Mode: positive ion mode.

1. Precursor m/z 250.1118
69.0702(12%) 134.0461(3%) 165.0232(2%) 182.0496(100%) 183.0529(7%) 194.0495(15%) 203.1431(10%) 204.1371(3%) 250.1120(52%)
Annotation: [M+H]+ of C11H15N5S; best candidate, uncertain: N-(3-methylbut-2-enyl)-2-methylsulfanyl-7H-purin-6-amine, CSc1nc(NCC=C(C)C)c2[nH]cnc2n1. Confidence 0.57. Observed at 216 s.
Candidates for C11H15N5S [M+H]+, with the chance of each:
N-(3-methylbut-2-enyl)-2-methylsulfanyl-7H-purin-6-amine, CSc1nc(NCC=C(C)C)c2[nH]cnc2n1 57%
not listed 43%
Fragment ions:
250.1120 = C11H16N5S+ precursor
194.0495 = C7H8N5S+ (loss of C4H8)
182.0496 = C6H8N5S+ (loss of C5H8)
69.0702 = C5H9+ (loss of C6H7N5S)

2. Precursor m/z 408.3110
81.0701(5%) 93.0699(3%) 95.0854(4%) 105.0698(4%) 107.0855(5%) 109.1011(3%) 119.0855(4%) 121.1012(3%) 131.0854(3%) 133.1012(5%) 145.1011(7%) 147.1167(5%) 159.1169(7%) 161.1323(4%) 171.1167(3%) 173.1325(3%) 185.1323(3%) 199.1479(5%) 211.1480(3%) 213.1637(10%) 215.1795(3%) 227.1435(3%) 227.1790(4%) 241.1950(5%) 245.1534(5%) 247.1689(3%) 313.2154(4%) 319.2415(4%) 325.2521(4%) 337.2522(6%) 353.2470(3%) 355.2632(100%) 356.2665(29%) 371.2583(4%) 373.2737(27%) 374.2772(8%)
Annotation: Tentatively 7alpha-hydroxy-3-oxo-5beta-cholan-24-oate, CC(CCC(=O)O)C1CCC2C3C(O)CC4CC(=O)CCC4(C)C3CCC12C or a related isomer (C24H38O4, [M+NH4]+). Likely class: Steroids and steroid derivatives. Confidence 0.69. Observed at 222 s.
Candidates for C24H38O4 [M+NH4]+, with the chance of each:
Apocholic acid, CC(CCC(=O)O)C1CCC2=C3CCC4CC(O)CCC4(C)C3CC(O)C21C 30%
7alpha-hydroxy-3-oxo-5beta-cholan-24-oate, CC(CCC(=O)O)C1CCC2C3C(O)CC4CC(=O)CCC4(C)C3CCC12C 12%
not listed 58%
Fragment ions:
373.2737 = C24H37O3+ (loss of H2O + NH3)
355.2632 = C24H35O2+ (loss of 2 H2O + NH3)
337.2522 = C24H33O+ (loss of H9NO3)
313.2154 = C21H29O2+ (loss of C3H13NO2)
213.1637 = C16H21+ (loss of C8H21NO4)
199.1479 = C15H19+
159.1169 = C12H15+
147.1167 = C11H15+
145.1011 = C11H13+
133.1012 = C10H13+
119.0855 = C9H11+
107.0855 = C8H11+
95.0854 = C7H11+
81.0701 = C6H9+

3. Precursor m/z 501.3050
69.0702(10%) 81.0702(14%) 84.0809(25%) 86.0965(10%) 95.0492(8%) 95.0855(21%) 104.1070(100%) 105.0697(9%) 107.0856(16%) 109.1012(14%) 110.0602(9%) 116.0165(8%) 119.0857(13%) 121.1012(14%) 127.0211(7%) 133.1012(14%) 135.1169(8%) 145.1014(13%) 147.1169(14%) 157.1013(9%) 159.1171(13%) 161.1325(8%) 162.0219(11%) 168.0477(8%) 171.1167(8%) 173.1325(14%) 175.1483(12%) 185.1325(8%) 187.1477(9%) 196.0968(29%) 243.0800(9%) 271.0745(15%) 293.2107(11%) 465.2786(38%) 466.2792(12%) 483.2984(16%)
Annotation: Low-mass fragments fit 173.1325 C13H17+, 171.1167 C13H15+, 161.1325 C12H17+, 159.1171 C12H15+, 157.1013 C12H13+, 147.1169 C11H15+, 145.1014 C11H13+, 135.1169 C10H15+, 133.1012 C10H13+, 121.1012 C9H13+, 119.0857 C9H11+, 109.1012 C8H13+, 107.0856 C8H11+, 105.0697 C8H9+, 104.1070 C5H14NO+, 95.0855 C7H11+, 86.0965 C5H12N+, 84.0809 C5H10N+, 81.0702 C6H9+, 69.0702 C5H9+. Possible markers: 104.1070 (choline), 84.0809 (lysine or pipecolate immonium). No formula scored well. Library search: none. Observed at 219 s.

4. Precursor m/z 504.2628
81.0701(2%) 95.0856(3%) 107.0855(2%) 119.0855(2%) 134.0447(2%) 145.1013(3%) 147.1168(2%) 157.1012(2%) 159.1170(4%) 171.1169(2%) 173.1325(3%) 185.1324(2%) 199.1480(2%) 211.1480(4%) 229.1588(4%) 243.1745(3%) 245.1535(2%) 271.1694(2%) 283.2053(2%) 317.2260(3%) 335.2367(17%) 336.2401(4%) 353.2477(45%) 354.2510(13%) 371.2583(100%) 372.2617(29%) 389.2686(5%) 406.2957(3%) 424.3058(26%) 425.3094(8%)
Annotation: Tentative composition C24H42NO8S+. Observed at 217 s.

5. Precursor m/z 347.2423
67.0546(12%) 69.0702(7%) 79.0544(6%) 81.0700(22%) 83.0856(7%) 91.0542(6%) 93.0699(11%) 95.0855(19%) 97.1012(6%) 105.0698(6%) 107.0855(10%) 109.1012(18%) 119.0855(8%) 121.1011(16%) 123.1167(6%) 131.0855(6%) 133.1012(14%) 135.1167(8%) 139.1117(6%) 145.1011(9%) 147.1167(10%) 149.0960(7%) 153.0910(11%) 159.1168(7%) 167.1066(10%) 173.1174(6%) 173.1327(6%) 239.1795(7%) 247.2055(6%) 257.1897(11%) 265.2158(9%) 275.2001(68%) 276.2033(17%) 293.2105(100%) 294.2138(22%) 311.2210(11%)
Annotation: Ion C18H35O6+, likely [M+H]+ of C18H34O6; structure open. Likely class: Fatty Acyls. Confidence 1.00. Observed at 221 s.
Candidates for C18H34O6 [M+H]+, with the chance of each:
Phloionic acid, O=C(O)CCCCCCCC(O)C(O)CCCCCCCC(=O)O 30%
not listed 70%
Fragment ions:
311.2210 = C18H31O4+ (loss of 2 H2O)
293.2105 = C18H29O3+ (loss of 3 H2O)
275.2001 = C18H27O2+ (loss of H8O4)
265.2158 = C17H29O2+ (loss of CH6O4)
257.1897 = C18H25O+ (loss of H10O5)
247.2055 = C17H27O+ (loss of CH8O5)
173.1327 = C13H17+ (loss of C5H18O6)
173.1174 = C9H17O3+ (loss of C9H18O3)
167.1066 = C10H15O2+ (loss of C8H20O4)
159.1168 = C12H15+ (loss of C6H20O6)
153.0910 = C9H13O2+ (loss of C9H22O4)
149.0960 = C10H13O+ (loss of C8H22O5)
147.1167 = C11H15+
145.1011 = C11H13+
139.1117 = C9H15O+
135.1167 = C10H15+
133.1012 = C10H13+
131.0855 = C10H11+
123.1167 = C9H15+
121.1011 = C9H13+
119.0855 = C9H11+
109.1012 = C8H13+
107.0855 = C8H11+
105.0698 = C8H9+
97.1012 = C7H13+
95.0855 = C7H11+
93.0699 = C7H9+
91.0542 = C7H7+
83.0856 = C6H11+
81.0700 = C6H9+
79.0544 = C6H7+
69.0702 = C5H9+
67.0546 = C5H7+

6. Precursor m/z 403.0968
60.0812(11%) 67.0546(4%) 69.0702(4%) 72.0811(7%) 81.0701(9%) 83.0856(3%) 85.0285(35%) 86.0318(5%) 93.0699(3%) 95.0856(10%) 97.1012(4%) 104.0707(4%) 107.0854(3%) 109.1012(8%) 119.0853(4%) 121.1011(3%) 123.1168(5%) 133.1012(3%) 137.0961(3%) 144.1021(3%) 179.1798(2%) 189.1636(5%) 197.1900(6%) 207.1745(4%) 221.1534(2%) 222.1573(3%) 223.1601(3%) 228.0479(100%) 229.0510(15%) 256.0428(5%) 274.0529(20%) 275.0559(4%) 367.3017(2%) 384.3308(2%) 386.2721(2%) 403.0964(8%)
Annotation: Losses from the precursor: C5H7NO3 to 274.0529. Low-mass fragments fit 109.1012 C8H13+, 95.0856 C7H11+, 85.0285 C4H5O2+, 81.0701 C6H9+, 72.0811 C4H10N+, 60.0812 C3H10N+. Possible markers: 85.0285 (the acylcarnitine marker). Ranked ion formulas (unconfirmed): C21H21Cl2N2O2+, score 0.33; C15H19N2O11+, score 0.11. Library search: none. Observed at 215 s.

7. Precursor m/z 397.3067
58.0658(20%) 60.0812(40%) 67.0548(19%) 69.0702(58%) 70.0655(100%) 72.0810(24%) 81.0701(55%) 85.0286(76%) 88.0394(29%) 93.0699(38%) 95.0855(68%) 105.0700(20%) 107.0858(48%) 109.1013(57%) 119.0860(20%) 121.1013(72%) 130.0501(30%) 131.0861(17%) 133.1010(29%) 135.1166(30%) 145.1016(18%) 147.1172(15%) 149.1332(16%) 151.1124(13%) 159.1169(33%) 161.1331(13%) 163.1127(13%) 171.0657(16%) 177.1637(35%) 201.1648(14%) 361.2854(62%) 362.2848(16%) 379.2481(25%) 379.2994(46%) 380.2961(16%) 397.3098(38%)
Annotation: Losses from the precursor: 2 H2O to 361.2854. Ranked ion formulas (unconfirmed): C22H41N2O4+, score 0.86. If right, neutral C22H40N2O4, [M+H]+. Assuming C22H41N2O4+: main product ions: 361.2854 C22H37N2O2+, 201.1648 C15H21+, 177.1637 C13H21+, 171.0657 C8H11O4+, 163.1127 C11H15O+, 161.1331 C12H17+, 159.1169 C12H15+, 151.1124 C10H15O+, 149.1332 C11H17+, 147.1172 C11H15+, 145.1016 C11H13+, 135.1166 C10H15+, 133.1010 C10H13+, 131.0861 C10H11+, 130.0501 C5H8NO3+, 121.1013 C9H13+, 119.0860 C9H11+, 109.1013 C8H13+, 107.0858 C8H11+, 105.0700 C8H9+, 95.0855 C7H11+, 93.0699 C7H9+, 88.0394 C3H6NO2+, 85.0286 C4H5O2+, 81.0701 C6H9+, 72.0810 C4H10N+, 70.0655 C4H8N+, 69.0702 C5H9+, 67.0548 C5H7+, 60.0812 C3H10N+, 58.0658 C3H8N+. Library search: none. Observed at 219 s.

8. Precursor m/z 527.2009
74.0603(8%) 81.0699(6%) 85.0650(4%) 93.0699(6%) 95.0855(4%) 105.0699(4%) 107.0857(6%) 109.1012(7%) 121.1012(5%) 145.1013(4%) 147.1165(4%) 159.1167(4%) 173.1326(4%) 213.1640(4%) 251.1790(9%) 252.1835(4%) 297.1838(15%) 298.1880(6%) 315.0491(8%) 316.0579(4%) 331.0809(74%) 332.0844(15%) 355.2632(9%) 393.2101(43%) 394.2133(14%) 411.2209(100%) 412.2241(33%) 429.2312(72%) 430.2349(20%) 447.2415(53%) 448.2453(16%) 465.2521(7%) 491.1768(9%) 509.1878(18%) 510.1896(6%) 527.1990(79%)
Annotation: Low-mass fragments fit 109.1012 C8H13+, 107.0857 C8H11+, 93.0699 C7H9+, 81.0699 C6H9+, 74.0603 C3H8NO+. No formula scored well. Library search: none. Observed at 223 s.

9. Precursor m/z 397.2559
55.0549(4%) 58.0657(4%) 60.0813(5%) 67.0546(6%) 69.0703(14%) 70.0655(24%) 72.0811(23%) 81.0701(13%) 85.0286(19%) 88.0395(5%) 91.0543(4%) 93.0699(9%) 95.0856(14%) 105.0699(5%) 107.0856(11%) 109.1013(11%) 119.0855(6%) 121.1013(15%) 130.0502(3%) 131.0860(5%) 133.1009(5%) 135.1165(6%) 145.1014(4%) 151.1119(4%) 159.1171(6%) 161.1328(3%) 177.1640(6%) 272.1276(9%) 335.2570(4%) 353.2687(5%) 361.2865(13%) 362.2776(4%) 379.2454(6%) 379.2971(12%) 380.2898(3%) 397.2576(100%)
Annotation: Losses from the precursor: H2O to 379.2454. Low-mass fragments fit 161.1328 C12H17+, 159.1171 C12H15+, 145.1014 C11H13+, 135.1165 C10H15+, 133.1009 C10H13+, 131.0860 C10H11+, 130.0502 C5H8NO3+, 121.1013 C9H13+, 119.0855 C9H11+, 109.1013 C8H13+, 107.0856 C8H11+, 105.0699 C8H9+, 95.0856 C7H11+, 93.0699 C7H9+, 91.0543 C7H7+, 88.0395 C3H6NO2+, 85.0286 C4H5O2+, 81.0701 C6H9+, 72.0811 C4H10N+, 70.0655 C4H8N+, 69.0703 C5H9+, 67.0546 C5H7+, 60.0813 C3H10N+, 58.0657 C3H8N+, 55.0549 C4H7+. Possible markers: 91.0543 (benzyl or tropylium), 85.0286 (the acylcarnitine marker), 70.0655 (proline immonium). No formula scored well. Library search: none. Observed at 217 s.

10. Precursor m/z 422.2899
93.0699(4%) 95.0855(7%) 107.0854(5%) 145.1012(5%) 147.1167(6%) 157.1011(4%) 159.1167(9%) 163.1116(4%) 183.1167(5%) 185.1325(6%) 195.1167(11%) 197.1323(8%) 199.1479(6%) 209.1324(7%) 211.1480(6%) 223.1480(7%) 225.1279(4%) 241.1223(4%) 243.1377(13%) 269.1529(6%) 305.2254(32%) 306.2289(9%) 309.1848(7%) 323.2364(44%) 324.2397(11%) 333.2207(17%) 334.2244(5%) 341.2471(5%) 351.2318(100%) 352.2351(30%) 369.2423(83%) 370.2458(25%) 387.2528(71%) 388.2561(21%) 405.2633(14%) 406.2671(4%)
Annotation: Tentatively 3a-7,12-diketo-cholanic-acid, CC(CCC(=O)O)C1CCC2C3C(=O)CC4CC(O)CCC4(C)C3CC(=O)C12C or a related isomer (C24H36O5, [M+NH4]+). Likely class: Steroids and steroid derivatives. Confidence 0.65. Observed at 226 s.
Candidates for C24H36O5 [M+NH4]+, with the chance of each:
3a-7,12-diketo-cholanic-acid, CC(CCC(=O)O)C1CCC2C3C(=O)CC4CC(O)CCC4(C)C3CC(=O)C12C 34%
3alpha-Hydroxy-1,7-dioxo-5beta-cholan-24-oic Acid, CC(CCC(=O)O)C1CCC2C3C(=O)CC4CC(O)CC(=O)C4(C)C3CCC12C 5%
CC(CCC(=O)O)C1CCC2C3CC(=O)C4CC(=O)CCC4(C)C3CC(O)C12C 3%
not listed 58%
Fragment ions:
405.2633 = C24H37O5+ (loss of NH3)
387.2528 = C24H35O4+ (loss of H2O + NH3)
369.2423 = C24H33O3+ (loss of 2 H2O + NH3)
351.2318 = C24H31O2+ (loss of H9NO3)
341.2471 = C23H33O2+ (loss of CH7NO3)
333.2207 = C24H29O+ (loss of H11NO4)
323.2364 = C23H31O+ (loss of CH9NO4)
309.1848 = C21H25O2+ (loss of C3H15NO3)
305.2254 = C23H29+ (loss of CH11NO5)
223.1480 = C17H19+ (loss of C7H21NO5)
211.1480 = C16H19+
209.1324 = C16H17+
199.1479 = C15H19+
197.1323 = C15H17+
195.1167 = C15H15+
185.1325 = C14H17+
183.1167 = C14H15+
163.1116 = C11H15O+
159.1167 = C12H15+
147.1167 = C11H15+
145.1012 = C11H13+
107.0854 = C8H11+
95.0855 = C7H11+

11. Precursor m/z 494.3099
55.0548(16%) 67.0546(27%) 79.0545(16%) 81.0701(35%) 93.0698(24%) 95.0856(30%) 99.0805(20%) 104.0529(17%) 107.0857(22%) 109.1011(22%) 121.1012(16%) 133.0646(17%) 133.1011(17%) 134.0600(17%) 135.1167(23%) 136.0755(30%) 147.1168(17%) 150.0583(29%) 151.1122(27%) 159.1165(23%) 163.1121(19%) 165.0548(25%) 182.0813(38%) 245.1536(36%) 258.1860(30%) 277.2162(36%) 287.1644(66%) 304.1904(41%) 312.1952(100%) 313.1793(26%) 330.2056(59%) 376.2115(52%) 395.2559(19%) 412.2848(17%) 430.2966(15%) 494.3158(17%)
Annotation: Ion C27H44NO7+, likely [M+H]+ of C27H43NO7; structure open. A better scan would help confirm this. Confidence 0.81. Observed at 216 s.
Fragment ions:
494.3158 = C27H44NO7+ precursor
430.2966 = C26H40NO4+ (loss of CH2O2 + H2O)
412.2848 = C26H38NO3+ (loss of CH6O4)
395.2559 = C26H35O3+ (loss of CH9NO4)
376.2115 = C21H30NO5+ (loss of C6H14O2)
330.2056 = C20H28NO3+ (loss of C7H16O4)
312.1952 = C17H28O5+•
304.1904 = C18H26NO3+ (loss of C9H18O4)
287.1644 = C18H23O3+
277.2162 = C18H29O2+
258.1860 = C17H24NO+
245.1536 = C16H21O2+
182.0813 = C9H12NO3+
165.0548 = C9H9O3+
163.1121 = C11H15O+
159.1165 = C12H15+
151.1122 = C10H15O+
147.1168 = C11H15+
136.0755 = C8H10NO+
135.1167 = C10H15+
134.0600 = C8H8NO+
133.1011 = C10H13+
133.0646 = C9H9O+
121.1012 = C9H13+
109.1011 = C8H13+
107.0857 = C8H11+
99.0805 = C6H11O+
95.0856 = C7H11+
93.0698 = C7H9+
81.0701 = C6H9+
79.0545 = C6H7+
67.0546 = C5H7+
55.0548 = C4H7+

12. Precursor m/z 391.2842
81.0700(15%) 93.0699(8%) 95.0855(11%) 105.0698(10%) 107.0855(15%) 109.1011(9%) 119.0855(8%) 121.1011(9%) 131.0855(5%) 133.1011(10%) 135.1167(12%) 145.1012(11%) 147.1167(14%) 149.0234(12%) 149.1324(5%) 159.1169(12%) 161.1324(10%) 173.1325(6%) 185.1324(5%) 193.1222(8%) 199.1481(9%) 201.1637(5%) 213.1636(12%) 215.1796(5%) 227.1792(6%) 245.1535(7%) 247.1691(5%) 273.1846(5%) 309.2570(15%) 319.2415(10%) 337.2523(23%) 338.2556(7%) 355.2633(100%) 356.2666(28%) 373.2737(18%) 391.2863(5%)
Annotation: Likely 12-Ketolithocholic acid, CC(CCC(=O)O)C1CCC2C3CCC4CC(O)CCC4(C)C3CC(=O)C12C or a close isomer (C24H38O4, [M+H]+). Confidence 0.81. Observed at 222 s.
Candidates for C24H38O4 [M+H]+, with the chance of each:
12-Ketolithocholic acid, CC(CCC(=O)O)C1CCC2C3CCC4CC(O)CCC4(C)C3CC(=O)C12C 29%
CC(CCC(=O)O)C1CCC2C3CCC4CCCCC4(C)C3C(=O)C(O)C12C 7%
3beta-Hydroxy-11-oxo-5beta-cholan-24-oic Acid, CC(CCC(=O)O)C1CCC2C3CCC4CC(O)CCC4(C)C3C(=O)CC12C 4%
3a,7k-chenodeoxy-cholic-acid, CC(CCC(=O)O)C1CCC2C3C(=O)CC4CC(O)CCC4(C)C3CCC12C 4%
7beta-Hydroxy-12-oxo-5beta-cholan-24-oic Acid, CC(CCC(=O)O)C1CCC2C3C(O)CC4CCCCC4(C)C3CC(=O)C12C 4%
not listed 52%
Fragment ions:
391.2863 = C24H39O4+ precursor
373.2737 = C24H37O3+ (loss of H2O)
355.2633 = C24H35O2+ (loss of 2 H2O)
337.2523 = C24H33O+ (loss of 3 H2O)
319.2415 = C24H31+ (loss of H8O4)
309.2570 = C23H33+ (loss of CH6O4)
273.1846 = C18H25O2+ (loss of C6H14O2)
247.1691 = C16H23O2+ (loss of C8H16O2)
245.1535 = C16H21O2+ (loss of C8H18O2)
227.1792 = C17H23+ (loss of C7H16O4)
215.1796 = C16H23+ (loss of C8H16O4)
213.1636 = C16H21+ (loss of C8H18O4)
201.1637 = C15H21+ (loss of C9H18O4)
199.1481 = C15H19+ (loss of C9H20O4)
193.1222 = C12H17O2+ (loss of C12H22O2)
185.1324 = C14H17+
173.1325 = C13H17+
161.1324 = C12H17+
159.1169 = C12H15+
149.1324 = C11H17+
149.0234 = C8H5O3+
147.1167 = C11H15+
145.1012 = C11H13+
135.1167 = C10H15+
133.1011 = C10H13+
131.0855 = C10H11+
121.1011 = C9H13+
119.0855 = C9H11+
109.1011 = C8H13+
107.0855 = C8H11+
105.0698 = C8H9+
95.0855 = C7H11+
93.0699 = C7H9+
81.0700 = C6H9+

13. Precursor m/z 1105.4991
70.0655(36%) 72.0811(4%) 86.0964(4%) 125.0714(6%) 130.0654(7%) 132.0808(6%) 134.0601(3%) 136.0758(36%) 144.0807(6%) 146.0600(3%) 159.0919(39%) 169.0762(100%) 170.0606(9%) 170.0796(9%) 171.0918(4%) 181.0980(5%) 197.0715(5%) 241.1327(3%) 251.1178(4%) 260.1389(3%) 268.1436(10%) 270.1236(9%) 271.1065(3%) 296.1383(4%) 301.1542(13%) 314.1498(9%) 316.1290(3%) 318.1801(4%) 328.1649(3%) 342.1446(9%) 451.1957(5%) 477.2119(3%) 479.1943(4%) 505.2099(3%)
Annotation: Low-mass fragments fit 159.0919 C10H11N2+, 144.0807 C10H10N+, 132.0808 C9H10N+, 130.0654 C9H8N+, 125.0714 C6H9N2O+, 70.0655 C4H8N+. Possible markers: 159.0919 (tryptophan immonium), 70.0655 (proline immonium). No formula scored well. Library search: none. Observed at 219 s.

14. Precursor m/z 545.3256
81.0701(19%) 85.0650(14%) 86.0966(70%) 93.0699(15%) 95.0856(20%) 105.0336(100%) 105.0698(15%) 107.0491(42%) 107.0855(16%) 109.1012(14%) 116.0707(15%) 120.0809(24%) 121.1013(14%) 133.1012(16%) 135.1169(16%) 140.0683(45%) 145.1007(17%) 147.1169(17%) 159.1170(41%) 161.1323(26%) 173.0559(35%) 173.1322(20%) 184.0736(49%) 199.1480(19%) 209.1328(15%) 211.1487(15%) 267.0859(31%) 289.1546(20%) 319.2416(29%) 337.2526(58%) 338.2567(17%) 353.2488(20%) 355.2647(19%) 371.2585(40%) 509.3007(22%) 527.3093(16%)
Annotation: Low-mass fragments fit 173.1322 C13H17+, 161.1323 C12H17+, 159.1170 C12H15+, 147.1169 C11H15+, 145.1007 C11H13+, 135.1169 C10H15+, 133.1012 C10H13+, 121.1013 C9H13+, 120.0809 C8H10N+, 116.0707 C5H10NO2+, 109.1012 C8H13+, 107.0855 C8H11+, 105.0698 C8H9+, 95.0856 C7H11+, 93.0699 C7H9+, 86.0966 C5H12N+, 81.0701 C6H9+. Possible markers: 120.0809 (phenylalanine immonium). No formula scored well. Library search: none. Observed at 217 s.

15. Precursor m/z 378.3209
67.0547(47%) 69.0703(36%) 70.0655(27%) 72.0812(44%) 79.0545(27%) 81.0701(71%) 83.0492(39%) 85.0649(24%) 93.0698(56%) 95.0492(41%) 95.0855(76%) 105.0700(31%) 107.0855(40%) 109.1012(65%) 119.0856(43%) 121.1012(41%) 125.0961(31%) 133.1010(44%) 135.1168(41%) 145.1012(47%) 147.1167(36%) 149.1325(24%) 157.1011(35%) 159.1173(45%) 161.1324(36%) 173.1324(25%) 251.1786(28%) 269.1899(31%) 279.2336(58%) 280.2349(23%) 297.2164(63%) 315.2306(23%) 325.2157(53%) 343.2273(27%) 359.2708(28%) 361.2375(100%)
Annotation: Tentative composition C20H44NO5+. This spectrum alone may not be enough to confirm it. Confidence 0.63. Observed at 225 s.
Fragment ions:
279.2336 = C18H31O2+ (loss of C2H13NO3)
173.1324 = C13H17+
161.1324 = C12H17+
159.1173 = C12H15+
157.1011 = C12H13+
149.1325 = C11H17+
147.1167 = C11H15+
145.1012 = C11H13+
135.1168 = C10H15+
133.1010 = C10H13+
125.0961 = C8H13O+
121.1012 = C9H13+
119.0856 = C9H11+
109.1012 = C8H13+
107.0855 = C8H11+
105.0700 = C8H9+
95.0855 = C7H11+
95.0492 = C6H7O+
93.0698 = C7H9+
85.0649 = C5H9O+
83.0492 = C5H7O+
81.0701 = C6H9+
79.0545 = C6H7+
69.0703 = C5H9+
67.0547 = C5H7+

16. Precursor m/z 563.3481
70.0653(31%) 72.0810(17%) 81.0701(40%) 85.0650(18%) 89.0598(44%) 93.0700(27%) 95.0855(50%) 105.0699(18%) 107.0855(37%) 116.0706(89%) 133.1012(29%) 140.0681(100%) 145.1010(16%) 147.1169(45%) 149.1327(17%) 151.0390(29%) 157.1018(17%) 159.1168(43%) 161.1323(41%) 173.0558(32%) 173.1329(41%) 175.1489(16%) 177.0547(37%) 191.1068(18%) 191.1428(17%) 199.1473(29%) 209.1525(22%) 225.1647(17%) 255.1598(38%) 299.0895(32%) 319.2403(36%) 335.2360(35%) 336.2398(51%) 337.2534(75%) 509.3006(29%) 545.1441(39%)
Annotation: Low-mass fragments fit 173.1329 C13H17+, 161.1323 C12H17+, 159.1168 C12H15+, 157.1018 C12H13+, 149.1327 C11H17+, 147.1169 C11H15+, 145.1010 C11H13+, 133.1012 C10H13+, 116.0706 C5H10NO2+, 107.0855 C8H11+, 105.0699 C8H9+, 95.0855 C7H11+, 93.0700 C7H9+, 89.0598 C4H9O2+, 81.0701 C6H9+, 72.0810 C4H10N+, 70.0653 C4H8N+. Possible markers: 89.0598 (polyethylene glycol unit), 70.0653 (proline immonium). No formula scored well. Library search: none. Observed at 217 s.

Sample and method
Organism or sample type: Mus musculus
MS platform: Q Exactive
Study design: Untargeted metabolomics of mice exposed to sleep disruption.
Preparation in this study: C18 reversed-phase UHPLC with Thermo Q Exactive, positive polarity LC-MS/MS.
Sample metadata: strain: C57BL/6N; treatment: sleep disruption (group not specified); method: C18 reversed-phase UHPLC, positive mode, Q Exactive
Title: ONR MouseStudy
MassIVE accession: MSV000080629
